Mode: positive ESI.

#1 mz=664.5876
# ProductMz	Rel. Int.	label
55.0550	35	C4H7+
57.0707	56	C4H9+
58.0658	18
60.0452	65
67.0549	64	C5H7+
69.0706	85	C5H9+
71.0862	39	C5H11+
81.0705	97	C6H9+
83.0860	62	C6H11+
93.0704	28	C7H9+
95.0859	98	C7H11+
97.1016	32	C7H13+
107.0858	21	C8H11+
109.1014	55	C8H13+
121.1016	36	C9H13+
123.1169	28	C9H15+
135.1169	22	C10H15+
263.2371	20	C18H31O+
280.2644	25	C18H34NO+
327.0775	65
337.2733	78
339.2886	92
365.3056	76	C23H41O3+
367.3210	71	C23H43O3+
383.1397	57
384.1443	18
439.2033	51
440.2065	34
495.2658	100
496.2693	50
551.3276	24
607.3885	34
608.3917	27
629.5477	89
646.6116	20
646.7222	20
Assignment: Ion formula C41H78NO5+; adduct and structure open. (p = 0.98). It comes off at 16.1 min.

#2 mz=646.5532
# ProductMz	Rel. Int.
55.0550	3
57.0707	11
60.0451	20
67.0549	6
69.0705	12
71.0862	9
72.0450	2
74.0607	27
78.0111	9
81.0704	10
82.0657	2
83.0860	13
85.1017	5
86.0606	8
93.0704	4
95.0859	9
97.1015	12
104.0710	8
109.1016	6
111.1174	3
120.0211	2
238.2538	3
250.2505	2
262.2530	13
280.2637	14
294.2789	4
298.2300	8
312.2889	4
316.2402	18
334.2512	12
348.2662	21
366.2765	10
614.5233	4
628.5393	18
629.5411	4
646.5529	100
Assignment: Low-mass fragments fit 111.1174 C8H15+, 109.1016 C8H13+, 104.0710 C4H10NO2+, 97.1015 C7H13+, 95.0859 C7H11+, 93.0704 C7H9+, 86.0606 C4H8NO+, 85.1017 C6H13+, 83.0860 C6H11+, 82.0657 C5H8N+, 81.0704 C6H9+, 74.0607 C3H8NO+, 72.0450 C3H6NO+, 71.0862 C5H11+, 69.0705 C5H9+, 67.0549 C5H7+. It comes off at 16.1 min.

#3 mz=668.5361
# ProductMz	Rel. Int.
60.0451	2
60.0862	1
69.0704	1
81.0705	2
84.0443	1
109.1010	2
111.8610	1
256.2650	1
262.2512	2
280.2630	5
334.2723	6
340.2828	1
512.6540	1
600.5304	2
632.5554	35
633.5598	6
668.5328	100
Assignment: Low-mass fragments fit 109.1010 C8H13+, 60.0451 C2H6NO+. It comes off at 16.0 min.

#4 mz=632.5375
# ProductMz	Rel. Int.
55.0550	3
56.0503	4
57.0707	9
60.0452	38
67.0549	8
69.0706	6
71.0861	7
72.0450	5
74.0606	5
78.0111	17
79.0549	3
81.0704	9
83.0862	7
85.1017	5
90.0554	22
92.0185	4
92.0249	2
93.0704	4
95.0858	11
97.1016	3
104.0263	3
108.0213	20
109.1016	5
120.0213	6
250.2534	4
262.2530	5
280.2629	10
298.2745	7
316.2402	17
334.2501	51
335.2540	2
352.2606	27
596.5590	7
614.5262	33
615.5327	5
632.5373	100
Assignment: Low-mass fragments fit 109.1016 C8H13+, 97.1016 C7H13+, 95.0858 C7H11+, 93.0704 C7H9+, 90.0554 C3H8NO2+, 85.1017 C6H13+, 83.0862 C6H11+, 81.0704 C6H9+, 79.0549 C6H7+, 74.0606 C3H8NO+, 72.0450 C3H6NO+, 71.0861 C5H11+, 67.0549 C5H7+. It comes off at 16.1 min.

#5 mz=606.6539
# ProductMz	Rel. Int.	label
55.0550	8	C4H7+
57.0707	7	C4H9+
58.0659	2	C3H8N+
67.0550	13	C5H7+
69.0705	14	C5H9+
71.0498	8	C4H7O+
71.0862	6	C5H11+
79.0548	3	C6H7+
81.0705	17	C6H9+
83.0861	10	C6H11+
85.1019	6	C6H13+
95.0859	17	C7H11+
96.0892	2
97.1013	10	C7H13+
109.1017	13	C8H13+
121.1016	2	C9H13+
123.1167	2	C9H15+
153.8780	1
179.1468	1
264.2695	2	C18H34N+
266.2831	11
267.2690	6	C18H35O+
268.2991	2
284.2959	2	C18H38NO+
284.3315	3	C19H42N+
308.2900	1
323.3319	3	C22H43O+
350.3791	3	C24H48N+
458.8160	1
527.0334	2
587.5947	2
588.6486	18
606.6559	100	precursor
Assignment: Ion formula probably C41H84NO+. (p = 0.70). It comes off at 16.0 min.

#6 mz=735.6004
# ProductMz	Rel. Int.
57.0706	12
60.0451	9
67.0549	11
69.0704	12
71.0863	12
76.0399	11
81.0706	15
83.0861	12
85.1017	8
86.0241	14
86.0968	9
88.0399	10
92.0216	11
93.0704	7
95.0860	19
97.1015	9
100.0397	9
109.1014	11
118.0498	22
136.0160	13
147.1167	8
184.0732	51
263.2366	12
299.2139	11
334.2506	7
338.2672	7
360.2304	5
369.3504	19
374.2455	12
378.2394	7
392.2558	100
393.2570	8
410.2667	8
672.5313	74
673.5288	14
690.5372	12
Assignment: Low-mass fragments fit 147.1167 C11H15+, 118.0498 C4H8NO3+, 109.1014 C8H13+, 100.0397 C4H6NO2+, 97.1015 C7H13+, 95.0860 C7H11+, 93.0704 C7H9+, 88.0399 C3H6NO2+, 86.0968 C5H12N+, 86.0241 C3H4NO2+, 85.1017 C6H13+, 83.0861 C6H11+, 81.0706 C6H9+, 76.0399 C2H6NO2+, 69.0704 C5H9+, 67.0549 C5H7+, 60.0451 C2H6NO+. It comes off at 16.1 min.

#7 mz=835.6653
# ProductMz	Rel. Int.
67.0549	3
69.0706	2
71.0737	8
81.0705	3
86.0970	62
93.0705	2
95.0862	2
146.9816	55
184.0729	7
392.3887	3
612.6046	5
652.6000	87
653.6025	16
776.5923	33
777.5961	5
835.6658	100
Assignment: Ion formula C47H93N2NaO6P+; adduct and structure open. It comes off at 16.0 min.

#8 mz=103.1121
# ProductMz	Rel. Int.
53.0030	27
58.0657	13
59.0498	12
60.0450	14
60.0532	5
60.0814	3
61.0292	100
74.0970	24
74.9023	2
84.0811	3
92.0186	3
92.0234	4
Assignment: Low-mass fragments fit 74.0970 C4H12N+, 58.0657 C3H8N+. It comes off at 16.0 min.

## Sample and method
Organism or sample type: Homo sapiens
Acquired on: Q-Exactive MS
Study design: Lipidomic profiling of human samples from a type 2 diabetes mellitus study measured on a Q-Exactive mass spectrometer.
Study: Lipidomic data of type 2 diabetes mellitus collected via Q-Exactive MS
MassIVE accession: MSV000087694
